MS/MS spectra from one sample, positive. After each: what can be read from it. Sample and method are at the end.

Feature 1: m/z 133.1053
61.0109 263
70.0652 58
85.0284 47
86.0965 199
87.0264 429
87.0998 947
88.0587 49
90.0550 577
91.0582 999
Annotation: Ion formula C6H14NO2+; adduct and structure open. What was isolated is the M+1 isotope of that ion. Eluted at 21 s.

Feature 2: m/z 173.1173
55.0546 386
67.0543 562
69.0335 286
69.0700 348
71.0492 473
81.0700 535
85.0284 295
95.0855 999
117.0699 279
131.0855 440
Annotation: Fragments with one fitting formula: 95.0855 C7H11+, 85.0284 C4H5O2+, 81.0700 C6H9+, 71.0492 C4H7O+, 69.0700 C5H9+, 69.0335 C4H5O+, 67.0543 C5H7+, 55.0546 C4H7+. No formula scored well. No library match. Eluted at 11 s.

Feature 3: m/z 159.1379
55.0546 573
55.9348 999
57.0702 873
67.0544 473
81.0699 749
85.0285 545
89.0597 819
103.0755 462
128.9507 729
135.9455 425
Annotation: Precursor loses C4H8 to 103.0755. Fragments with one fitting formula: 103.0755 C5H11O2+, 89.0597 C4H9O2+, 57.0702 C4H9+, 55.0546 C4H7+. Often a marker: 89.0597 (polyethylene glycol unit); isomers are possible. No formula scored well. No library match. Eluted at 8 s.

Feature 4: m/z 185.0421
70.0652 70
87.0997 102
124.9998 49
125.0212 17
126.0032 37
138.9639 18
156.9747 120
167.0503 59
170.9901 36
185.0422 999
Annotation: Precursor loses C2H4O2 to 125.0212. No formula scored well. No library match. Eluted at 17 s.

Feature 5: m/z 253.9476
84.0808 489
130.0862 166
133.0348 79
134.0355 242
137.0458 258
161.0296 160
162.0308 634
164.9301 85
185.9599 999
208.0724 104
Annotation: No formula scored well. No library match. Eluted at 17 s.

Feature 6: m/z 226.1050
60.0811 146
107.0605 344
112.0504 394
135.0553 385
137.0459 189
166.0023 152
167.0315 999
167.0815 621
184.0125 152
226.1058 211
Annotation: Tentative composition C9H17NNaO4+. A better scan would help confirm this. Eluted at 17 s.

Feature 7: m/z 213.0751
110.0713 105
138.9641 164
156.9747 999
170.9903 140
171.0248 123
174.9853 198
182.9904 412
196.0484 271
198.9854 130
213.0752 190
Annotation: Tentative composition C6H14KN4O2+. A better scan would help confirm this. Eluted at 17 s.

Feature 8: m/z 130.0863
56.0498 44 C3H6N+
84.0444 999 C4H6NO+
84.0808 501 C5H10N+
130.0863 139 C6H12NO2+ (precursor)
Annotation: Tentatively Pipecolic acid, O=C(O)C1CCCCN1 (C6H11NO2, [M+H]+). Eluted at 23 s.
Ranked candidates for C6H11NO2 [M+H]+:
- Pipecolic acid, O=C(O)C1CCCCN1, p=70%
- other, p=30%

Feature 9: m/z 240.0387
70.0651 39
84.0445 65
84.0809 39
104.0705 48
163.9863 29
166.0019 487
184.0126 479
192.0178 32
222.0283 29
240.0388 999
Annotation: Fragments with one fitting formula: 104.0705 C4H10NO2+, 84.0445 C4H6NO+. No formula scored well. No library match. Eluted at 23 s.

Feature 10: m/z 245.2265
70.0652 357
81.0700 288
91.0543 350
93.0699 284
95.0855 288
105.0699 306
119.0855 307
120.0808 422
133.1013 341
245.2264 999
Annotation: Fragments with one fitting formula: 133.1013 C10H13+, 119.0855 C9H11+, 105.0699 C8H9+, 95.0855 C7H11+, 93.0699 C7H9+, 91.0543 C7H7+, 81.0700 C6H9+. Often a marker: 91.0543 (benzyl or tropylium); isomers are possible. No formula scored well. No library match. Eluted at 9 s.

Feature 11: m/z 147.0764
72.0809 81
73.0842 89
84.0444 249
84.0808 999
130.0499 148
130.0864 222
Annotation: Ion formula C5H11N2O3+; adduct and structure open. Eluted at 23 s.

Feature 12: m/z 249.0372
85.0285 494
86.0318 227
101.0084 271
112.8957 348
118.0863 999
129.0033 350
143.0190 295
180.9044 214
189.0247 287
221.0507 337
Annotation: Fragments with one fitting formula: 85.0285 C4H5O2+. No formula scored well. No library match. Eluted at 19 s.

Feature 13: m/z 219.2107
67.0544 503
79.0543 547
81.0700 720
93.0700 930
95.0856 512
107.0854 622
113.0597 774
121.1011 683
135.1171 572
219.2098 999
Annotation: Fragments with one fitting formula: 135.1171 C10H15+, 121.1011 C9H13+, 107.0854 C8H11+, 95.0856 C7H11+, 93.0700 C7H9+, 81.0700 C6H9+, 79.0543 C6H7+, 67.0544 C5H7+. No formula scored well. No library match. Eluted at 8 s.

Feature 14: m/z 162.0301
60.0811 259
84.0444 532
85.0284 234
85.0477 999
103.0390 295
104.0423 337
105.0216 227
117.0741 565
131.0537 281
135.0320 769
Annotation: Fragments with one fitting formula: 85.0284 C4H5O2+, 84.0444 C4H6NO+. Often a marker: 85.0284 (the acylcarnitine marker), 84.0444 (glutamate or glutamine fragment); isomers are possible. No formula scored well. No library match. Eluted at 22 s.

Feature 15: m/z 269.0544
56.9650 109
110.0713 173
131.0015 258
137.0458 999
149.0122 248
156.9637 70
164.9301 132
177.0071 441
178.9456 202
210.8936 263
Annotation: Fragments with one fitting formula: 137.0458 C5H5N4O+, 110.0713 C5H8N3+. Often a marker: 110.0713 (histidine immonium); isomers are possible. No formula scored well. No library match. Eluted at 19 s.

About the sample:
Sample origin: Mus musculus
Instrument: Q Exactive
Study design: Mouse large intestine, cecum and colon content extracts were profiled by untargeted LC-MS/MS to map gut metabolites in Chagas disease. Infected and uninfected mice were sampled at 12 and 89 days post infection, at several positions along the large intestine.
This injection: treatment: Trypanosoma cruzi infection; time: 89 days post infection; method: reverse phase C8, positive ESI, Q Exactive Plus, ddMS2; health: Chagas disease; setting: 2.5 cm from anus; material: large intestine tissue
Title: Mice GIMap Large-Intestine Positive
MassIVE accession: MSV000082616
